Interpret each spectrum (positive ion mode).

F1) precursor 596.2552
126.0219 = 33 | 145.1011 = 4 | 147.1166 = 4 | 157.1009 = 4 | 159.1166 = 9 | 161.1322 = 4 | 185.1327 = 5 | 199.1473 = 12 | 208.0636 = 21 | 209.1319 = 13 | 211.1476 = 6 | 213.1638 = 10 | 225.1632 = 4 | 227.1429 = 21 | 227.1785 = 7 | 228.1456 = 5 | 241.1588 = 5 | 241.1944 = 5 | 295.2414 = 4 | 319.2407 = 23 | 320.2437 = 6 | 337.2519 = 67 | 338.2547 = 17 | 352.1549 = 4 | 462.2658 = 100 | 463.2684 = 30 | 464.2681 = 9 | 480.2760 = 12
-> Tentatively 3-Sulfocholyltaurine, CC(CCC(=O)NCCS(=O)(=O)O)C1CCC2C3C(O)CC4CC(OS(=O)(=O)O)CCC4(C)C3CC(O)C12C or a related isomer (C26H45NO10S2, [M+H]+). Likely class: Steroids and steroid derivatives. Estimated probability 0.53. tR 2.1 min.
Chance of each structure for C26H45NO10S2 [M+H]+: 3-Sulfocholyltaurine, CC(CCC(=O)NCCS(=O)(=O)O)C1CCC2C3C(O)CC4CC(OS(=O)(=O)O)CCC4(C)C3CC(O)C12C: 0.40; CC(CCC(=O)NCCS(=O)(=O)O)C1CCC2C3C(OS(=O)(=O)O)CC4CC(O)CCC4(C)C3CC(O)C12C: 0.13; CC(CCC(=O)NCCS(=O)(=O)O)C1CCC2C3C(OS(=O)(=O)O)C(O)C4CC(O)CCC4(C)C3CCC12C: 0.06; none of these: 0.41

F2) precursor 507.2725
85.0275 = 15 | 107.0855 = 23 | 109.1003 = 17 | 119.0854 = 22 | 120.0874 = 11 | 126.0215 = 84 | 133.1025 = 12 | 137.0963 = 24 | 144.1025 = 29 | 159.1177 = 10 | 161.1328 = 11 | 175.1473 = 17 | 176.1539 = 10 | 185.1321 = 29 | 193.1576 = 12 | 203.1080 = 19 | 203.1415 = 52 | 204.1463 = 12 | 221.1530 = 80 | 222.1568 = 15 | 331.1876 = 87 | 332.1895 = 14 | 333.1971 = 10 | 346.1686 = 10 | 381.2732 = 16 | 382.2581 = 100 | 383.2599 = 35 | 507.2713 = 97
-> Main product ions: 382.2581 C21H36NO5+, 221.1530 C14H21O2+, 185.1321 C14H17+, 144.1025 C7H14NO2+, 137.0963 C9H13O+, 126.0215 C2H8NO3S+. Tentative composition C23H43N2O8S+. Estimated probability 0.58. tR 2.2 min.
Chance of each structure for C23H42N2O8S [M+H]+: C[N+](C)(C)CC(CC(=O)[O-])OC(=O)CCCCCCCC=CCCCC(=O)NCCS(=O)(=O)O (in silico): 0.16; none of these: 0.84

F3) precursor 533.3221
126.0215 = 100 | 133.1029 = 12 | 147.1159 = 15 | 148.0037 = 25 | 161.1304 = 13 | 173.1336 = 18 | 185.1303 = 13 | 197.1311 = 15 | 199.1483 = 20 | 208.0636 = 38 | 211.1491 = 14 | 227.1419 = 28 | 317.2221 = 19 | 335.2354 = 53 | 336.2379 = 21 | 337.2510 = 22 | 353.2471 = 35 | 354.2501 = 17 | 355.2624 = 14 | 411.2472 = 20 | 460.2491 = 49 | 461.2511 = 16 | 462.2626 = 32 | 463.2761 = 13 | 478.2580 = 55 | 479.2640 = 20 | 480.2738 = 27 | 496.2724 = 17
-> Tentatively taurohyocholic acid, CC(CCC(=O)NCCS(=O)(=O)O)C1CCC2C3C(O)C(O)C4CC(O)CCC4(C)C3CCC12C or a related isomer (C26H45NO7S, [M+NH4]+). This scan alone may not settle the call. Estimated probability 0.64. tR 2.2 min.
Chance of each structure for C26H45NO7S [M+NH4]+: taurohyocholic acid, CC(CCC(=O)NCCS(=O)(=O)O)C1CCC2C3C(O)C(O)C4CC(O)CCC4(C)C3CCC12C: 0.25; CC(CCC(=O)NCCS(=O)(=O)O)C1CCC2C3(O)CCC4CC(O)CCC4(C)C3CC(O)C12C: 0.09; CC(CCC(=O)NCCS(=O)(=O)O)C1CCC2(O)C3C(O)CC4CC(O)CCC4(C)C3CCC12C: 0.05; CC(CCC(=O)NCCS(=O)(=O)O)C1CCC2C3C(O)CC4CC(O)CCC4(C)C3(O)CCC12C: 0.04; none of these: 0.57

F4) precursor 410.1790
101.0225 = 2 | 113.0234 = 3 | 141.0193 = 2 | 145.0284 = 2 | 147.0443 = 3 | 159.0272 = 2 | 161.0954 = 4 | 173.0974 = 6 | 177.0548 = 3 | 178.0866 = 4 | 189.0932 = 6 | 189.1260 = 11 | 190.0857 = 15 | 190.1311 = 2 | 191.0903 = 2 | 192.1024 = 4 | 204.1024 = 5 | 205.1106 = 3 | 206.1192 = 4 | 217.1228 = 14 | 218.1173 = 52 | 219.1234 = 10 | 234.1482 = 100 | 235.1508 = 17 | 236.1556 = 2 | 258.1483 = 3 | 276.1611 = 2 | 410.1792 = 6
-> Losses from the precursor: C6H8O6 to 234.1482. Tentative composition C20H28NO8+. This scan alone may not settle the call. Estimated probability 0.73. tR 2.2 min.

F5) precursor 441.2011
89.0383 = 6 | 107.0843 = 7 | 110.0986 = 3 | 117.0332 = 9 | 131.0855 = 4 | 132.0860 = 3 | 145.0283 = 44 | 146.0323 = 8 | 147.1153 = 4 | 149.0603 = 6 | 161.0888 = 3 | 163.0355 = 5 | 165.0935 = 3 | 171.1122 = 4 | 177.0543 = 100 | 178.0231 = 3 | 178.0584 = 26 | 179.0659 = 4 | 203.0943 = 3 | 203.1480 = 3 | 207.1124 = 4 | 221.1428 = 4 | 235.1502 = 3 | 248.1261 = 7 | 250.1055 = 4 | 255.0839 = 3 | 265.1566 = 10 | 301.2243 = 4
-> [M+H]+ of C24H28N2O6; probably Diferuloyl putrescine, COc1cc(C=CC(=O)NCCCCNC(=O)C=Cc2ccc(O)c(OC)c2)ccc1O or a near isomer. This scan alone may not settle the call. Estimated probability 0.71. tR 2.2 min.
Chance of each structure for C24H28N2O6 [M+H]+: Diferuloyl putrescine, COc1cc(C=CC(=O)NCCCCNC(=O)C=Cc2ccc(O)c(OC)c2)ccc1O: 0.40; COc1ccc(C=CC(=O)NCCCCNC(=O)C=Cc2ccc(OC)c(O)c2)cc1O: 0.11; none of these: 0.49

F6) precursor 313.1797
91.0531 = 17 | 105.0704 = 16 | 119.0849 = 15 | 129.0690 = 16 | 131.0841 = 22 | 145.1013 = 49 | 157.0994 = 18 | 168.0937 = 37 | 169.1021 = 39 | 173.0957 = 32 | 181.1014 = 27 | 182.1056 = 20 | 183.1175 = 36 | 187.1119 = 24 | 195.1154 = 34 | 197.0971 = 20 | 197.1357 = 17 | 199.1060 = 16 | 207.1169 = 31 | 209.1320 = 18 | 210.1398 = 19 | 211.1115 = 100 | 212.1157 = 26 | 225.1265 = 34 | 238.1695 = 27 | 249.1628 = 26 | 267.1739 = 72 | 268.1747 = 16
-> Losses from the precursor: CH2O2 to 267.1739, CH2O2 + H2O to 249.1628. Main product ions: 267.1739 C19H23O+, 225.1265 C16H17O+, 211.1115 C15H15O+, 207.1169 C16H15+, 173.0957 C12H13O+, 145.1013 C11H13+. Likely formula C20H24O3 ([M+H]+, ion C20H25O3+). Estimated probability 0.87. tR 2.3 min.
Chance of each structure for C20H24O3 [M+H]+: CCc1c(C)ccc2c1C(=O)CC1C3(C)CCCC21COC3=O: 0.26; C=C(C)c1ccc2c(c1)C(=O)CC1C(C)(C(=O)O)CCCC21C (in silico): 0.08; CCc1c(C)ccc2c1C(=O)CC1C3(C)CCCC21OCC3=O: 0.04; none of these: 0.62

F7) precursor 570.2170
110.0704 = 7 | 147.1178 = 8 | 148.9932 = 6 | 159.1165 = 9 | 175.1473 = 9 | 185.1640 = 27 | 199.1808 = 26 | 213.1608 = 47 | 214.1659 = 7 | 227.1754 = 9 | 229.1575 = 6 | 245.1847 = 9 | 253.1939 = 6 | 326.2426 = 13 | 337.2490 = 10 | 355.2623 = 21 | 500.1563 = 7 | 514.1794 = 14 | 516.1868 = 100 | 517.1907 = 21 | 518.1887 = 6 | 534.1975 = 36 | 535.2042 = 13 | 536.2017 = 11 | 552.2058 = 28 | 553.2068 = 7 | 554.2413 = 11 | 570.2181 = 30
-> Losses from the precursor: H2O to 552.2058, 2 H2O to 534.1975, 3 H2O to 516.1868. By mass alone: 159.1165 C12H15+, 110.0704 C5H8N3+. No formula scored well. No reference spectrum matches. tR 2.3 min.

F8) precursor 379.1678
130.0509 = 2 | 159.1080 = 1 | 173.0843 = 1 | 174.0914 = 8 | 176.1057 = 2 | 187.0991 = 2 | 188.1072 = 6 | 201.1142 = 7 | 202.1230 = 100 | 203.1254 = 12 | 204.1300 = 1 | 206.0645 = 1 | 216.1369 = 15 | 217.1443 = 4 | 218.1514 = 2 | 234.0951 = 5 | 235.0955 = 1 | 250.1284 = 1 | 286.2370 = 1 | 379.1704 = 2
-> Likely formula C19H26N2O4S ([M+H]+, ion C19H27N2O4S+). This scan alone may not settle the call. Estimated probability 0.73. tR 2.3 min.

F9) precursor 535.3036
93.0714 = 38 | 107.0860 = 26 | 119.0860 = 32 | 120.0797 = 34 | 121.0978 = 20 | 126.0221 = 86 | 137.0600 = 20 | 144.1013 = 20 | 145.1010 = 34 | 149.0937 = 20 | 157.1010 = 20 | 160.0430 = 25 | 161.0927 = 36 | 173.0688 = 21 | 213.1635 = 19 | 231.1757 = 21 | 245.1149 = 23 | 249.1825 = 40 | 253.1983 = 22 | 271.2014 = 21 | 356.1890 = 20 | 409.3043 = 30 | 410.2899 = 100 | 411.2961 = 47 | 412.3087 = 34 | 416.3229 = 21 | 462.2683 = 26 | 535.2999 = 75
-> By mass alone: 157.1010 C12H13+, 145.1010 C11H13+, 137.0600 C8H9O2+, 119.0860 C9H11+, 107.0860 C8H11+. No formula scored well. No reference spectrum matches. tR 2.3 min.

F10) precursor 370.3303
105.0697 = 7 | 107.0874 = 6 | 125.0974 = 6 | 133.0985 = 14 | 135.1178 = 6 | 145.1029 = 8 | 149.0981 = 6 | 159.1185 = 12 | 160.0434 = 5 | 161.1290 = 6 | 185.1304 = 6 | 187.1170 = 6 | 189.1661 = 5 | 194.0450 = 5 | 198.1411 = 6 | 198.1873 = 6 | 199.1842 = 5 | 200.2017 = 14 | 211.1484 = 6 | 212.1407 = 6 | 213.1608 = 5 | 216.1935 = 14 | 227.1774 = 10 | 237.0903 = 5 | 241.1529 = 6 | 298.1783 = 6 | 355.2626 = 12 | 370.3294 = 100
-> Tentative composition C22H44NO3+. tR 2.3 min.

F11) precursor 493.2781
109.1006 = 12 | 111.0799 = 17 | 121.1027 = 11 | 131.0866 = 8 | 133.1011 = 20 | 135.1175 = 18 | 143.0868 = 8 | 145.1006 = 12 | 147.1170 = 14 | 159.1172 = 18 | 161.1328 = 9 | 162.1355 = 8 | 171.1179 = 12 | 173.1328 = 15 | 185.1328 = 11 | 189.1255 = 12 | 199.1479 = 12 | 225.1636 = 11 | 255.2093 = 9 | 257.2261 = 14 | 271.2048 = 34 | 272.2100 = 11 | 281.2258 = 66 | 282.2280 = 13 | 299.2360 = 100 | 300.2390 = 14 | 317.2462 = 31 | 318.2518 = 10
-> Losses from the precursor: C6H8O6 to 317.2462. Fragment formulas: 317.2462 C21H33O2+, 299.2360 C21H31O+, 281.2258 C21H29+, 271.2048 C19H27O+. Tentative composition C27H41O8+. Likely class: Steroids and steroid derivatives. Estimated probability 0.73. tR 2.3 min.
Chance of each structure: CC(=O)C1CCC2C3CC=C4CC(OC5OC(C(=O)O)C(O)C(O)C5O)CCC4(C)C3CCC12C as [M+H]+ (in silico): 0.09; 17alpha-hydroxypregnanolone glucuronide, CC(=O)C1(O)CCC2C3CCC4CC(OC5OC(C(=O)O)C(O)C(O)C5O)CCC4(C)C3CCC21C as [M+H-H2O]+: 0.03; none of these: 0.88

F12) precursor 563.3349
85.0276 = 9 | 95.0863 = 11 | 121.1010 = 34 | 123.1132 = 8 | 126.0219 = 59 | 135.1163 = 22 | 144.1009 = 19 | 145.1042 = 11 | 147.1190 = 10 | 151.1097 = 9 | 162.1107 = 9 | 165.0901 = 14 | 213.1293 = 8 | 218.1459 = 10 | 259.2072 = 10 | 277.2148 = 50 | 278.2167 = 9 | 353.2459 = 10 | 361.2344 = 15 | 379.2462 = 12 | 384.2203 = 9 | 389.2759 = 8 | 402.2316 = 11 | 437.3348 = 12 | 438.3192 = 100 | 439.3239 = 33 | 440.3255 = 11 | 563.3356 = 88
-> Main product ions: 438.3192 C25H44NO5+, 277.2148 C18H29O2+, 126.0219 C2H8NO3S+, 121.1010 C9H13+. Tentative composition C27H51N2O8S+. Estimated probability 0.72. tR 2.4 min.
Chance of each structure for C27H50N2O8S [M+H]+: C[N+](C)(C)CC(CC(=O)[O-])OC(=O)CCCCCCCC=CCCCCCCCC(=O)NCCS(=O)(=O)O (in silico): 0.18; none of these: 0.82

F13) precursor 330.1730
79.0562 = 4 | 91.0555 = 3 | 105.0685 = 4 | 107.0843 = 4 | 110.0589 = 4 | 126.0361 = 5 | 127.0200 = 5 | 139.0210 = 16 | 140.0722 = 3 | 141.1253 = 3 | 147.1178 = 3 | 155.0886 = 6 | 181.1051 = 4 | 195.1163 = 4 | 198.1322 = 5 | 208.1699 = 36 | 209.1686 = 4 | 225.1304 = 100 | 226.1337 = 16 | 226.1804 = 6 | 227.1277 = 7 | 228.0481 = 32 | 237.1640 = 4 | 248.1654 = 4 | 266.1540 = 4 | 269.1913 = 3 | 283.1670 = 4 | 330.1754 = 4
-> Tentative composition C16H28NO4S+. This scan alone may not settle the call. Estimated probability 0.75. tR 2.4 min.

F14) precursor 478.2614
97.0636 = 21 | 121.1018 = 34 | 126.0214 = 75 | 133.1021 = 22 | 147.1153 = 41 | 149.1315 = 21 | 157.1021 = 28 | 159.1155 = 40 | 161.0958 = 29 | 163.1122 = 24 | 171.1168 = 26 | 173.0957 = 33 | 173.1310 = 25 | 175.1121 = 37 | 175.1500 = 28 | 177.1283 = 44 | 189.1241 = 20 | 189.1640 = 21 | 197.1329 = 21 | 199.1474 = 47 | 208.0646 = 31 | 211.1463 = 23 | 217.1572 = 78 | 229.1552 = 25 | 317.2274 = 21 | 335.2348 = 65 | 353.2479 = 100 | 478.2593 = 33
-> Fragment formulas: 353.2479 C24H33O2+, 335.2348 C24H31O+, 217.1572 C15H21O+, 126.0214 C2H8NO3S+. Likely formula C26H39NO5S ([M+H]+, ion C26H40NO5S+). Likely class: Steroids and steroid derivatives. Estimated probability 0.89. tR 2.4 min.
Chance of each structure: CC(CCC(=O)NCCS(=O)(=O)O)C1CCC2C3C=CC4=CC(=O)CCC4(C)C3CCC12C as [M+H]+ (in silico): 0.17; CC(CCC(=O)NCCS(=O)(=O)O)C1CCC2C3C(O)CC4=CC(=O)CCC4(C)C3CCC12C as [M+H-H2O]+: 0.06; none of these: 0.77

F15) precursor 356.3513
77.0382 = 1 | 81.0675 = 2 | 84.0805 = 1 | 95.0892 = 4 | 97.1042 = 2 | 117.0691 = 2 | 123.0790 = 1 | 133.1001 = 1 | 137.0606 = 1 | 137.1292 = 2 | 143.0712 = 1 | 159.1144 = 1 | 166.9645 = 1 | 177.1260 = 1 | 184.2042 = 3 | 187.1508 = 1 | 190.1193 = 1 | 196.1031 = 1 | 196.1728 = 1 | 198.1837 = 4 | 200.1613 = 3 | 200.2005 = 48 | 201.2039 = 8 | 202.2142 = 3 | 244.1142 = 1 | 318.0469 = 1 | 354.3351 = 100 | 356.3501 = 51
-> The ion is C22H46NO2+. This scan alone may not settle the call. tR 2.5 min.

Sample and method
Organism or sample type: Mus musculus
MS platform: impact
Study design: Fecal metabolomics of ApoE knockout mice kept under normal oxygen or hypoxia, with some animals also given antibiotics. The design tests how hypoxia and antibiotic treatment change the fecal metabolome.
Material: feces
Genotype: ApoE knockout
Data set: ApoE-Knockout Mice Hypoxia Antibiotics
Tags: Fecal, Mouse, Hypoxia
Accession: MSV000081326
